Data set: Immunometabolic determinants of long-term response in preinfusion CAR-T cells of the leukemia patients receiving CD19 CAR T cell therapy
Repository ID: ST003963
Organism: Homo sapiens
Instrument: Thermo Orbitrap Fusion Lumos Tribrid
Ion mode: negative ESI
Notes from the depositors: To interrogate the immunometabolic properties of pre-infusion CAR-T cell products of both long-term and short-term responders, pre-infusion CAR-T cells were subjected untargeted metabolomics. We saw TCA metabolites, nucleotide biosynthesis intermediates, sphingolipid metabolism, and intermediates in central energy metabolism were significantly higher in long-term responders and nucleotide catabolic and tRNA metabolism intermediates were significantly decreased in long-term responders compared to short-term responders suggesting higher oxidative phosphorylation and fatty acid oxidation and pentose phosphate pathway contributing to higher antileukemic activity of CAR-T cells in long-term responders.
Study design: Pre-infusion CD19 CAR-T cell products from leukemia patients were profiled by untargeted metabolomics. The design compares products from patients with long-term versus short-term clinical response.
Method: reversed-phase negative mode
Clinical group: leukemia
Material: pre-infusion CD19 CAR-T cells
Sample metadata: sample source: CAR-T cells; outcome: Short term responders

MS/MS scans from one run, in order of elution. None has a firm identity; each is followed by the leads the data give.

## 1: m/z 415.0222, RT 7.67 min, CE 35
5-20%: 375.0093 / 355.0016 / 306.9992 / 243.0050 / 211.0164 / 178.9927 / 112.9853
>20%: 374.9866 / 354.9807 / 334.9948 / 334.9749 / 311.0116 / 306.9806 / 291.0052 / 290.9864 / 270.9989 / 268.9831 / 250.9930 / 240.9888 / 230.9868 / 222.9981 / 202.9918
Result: Reads as metal adduct ion. The spectrum may be mixed.

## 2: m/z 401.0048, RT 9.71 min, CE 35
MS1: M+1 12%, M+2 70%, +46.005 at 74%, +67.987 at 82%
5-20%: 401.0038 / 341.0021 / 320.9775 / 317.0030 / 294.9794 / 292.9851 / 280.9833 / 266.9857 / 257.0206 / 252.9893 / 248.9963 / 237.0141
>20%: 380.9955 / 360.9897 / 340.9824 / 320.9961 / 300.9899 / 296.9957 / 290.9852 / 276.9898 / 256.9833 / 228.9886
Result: Losses from the precursor: HF to 380.9955, C2H4O2 to 340.9824.

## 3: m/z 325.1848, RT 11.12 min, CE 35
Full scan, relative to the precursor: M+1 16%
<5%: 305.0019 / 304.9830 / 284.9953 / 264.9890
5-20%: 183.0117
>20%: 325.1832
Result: [M-H]- of C18H30O3S; a weak lead is 4-dodecan-6-ylbenzenesulfonic acid, CCCCCCC(CCCCC)c1ccc(S(=O)(=O)O)cc1 or something close to it. Likely class: Benzene and substituted derivatives. A better scan would help confirm this.
Candidates for C18H30O3S [M-H]-, with the chance of each: 4-dodecan-3-ylbenzenesulfonic acid, CCCCCCCCCC(CC)c1ccc(S(=O)(=O)O)cc1 0.30 | 4-dodecan-2-ylbenzenesulfonic acid, CCCCCCCCCCC(C)c1ccc(S(=O)(=O)O)cc1 0.08 | 4-dodecan-6-ylbenzenesulfonic acid, CCCCCCC(CCCCC)c1ccc(S(=O)(=O)O)cc1 0.03 | 4-(4,6,8-trimethylnonan-3-yl)benzenesulfonic acid, CCC(c1ccc(S(=O)(=O)O)cc1)C(C)CC(C)CC(C)C 0.03 | none of these 0.56
Annotated peaks: m/z 183.0117 C8H7O3S- | m/z 325.1832 precursor

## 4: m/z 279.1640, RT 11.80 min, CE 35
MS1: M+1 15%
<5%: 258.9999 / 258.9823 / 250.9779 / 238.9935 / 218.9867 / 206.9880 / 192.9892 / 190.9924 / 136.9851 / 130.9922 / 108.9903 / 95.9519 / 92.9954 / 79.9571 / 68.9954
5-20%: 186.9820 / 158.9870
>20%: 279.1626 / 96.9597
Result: Reads as calcium adduct ion (CaC15H27O2-).

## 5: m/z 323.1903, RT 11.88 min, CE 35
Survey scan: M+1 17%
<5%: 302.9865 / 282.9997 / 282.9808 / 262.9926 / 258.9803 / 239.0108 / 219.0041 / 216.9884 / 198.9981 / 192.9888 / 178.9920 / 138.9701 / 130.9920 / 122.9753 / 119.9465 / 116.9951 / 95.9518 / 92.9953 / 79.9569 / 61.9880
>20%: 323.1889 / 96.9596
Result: Tentative formulas, best first: C15H31O5S- (36% of fragment height).

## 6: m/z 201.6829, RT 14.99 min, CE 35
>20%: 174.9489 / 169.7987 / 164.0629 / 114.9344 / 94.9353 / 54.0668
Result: Reads as inorganic or metal-containing ion. The spectrum may be mixed.
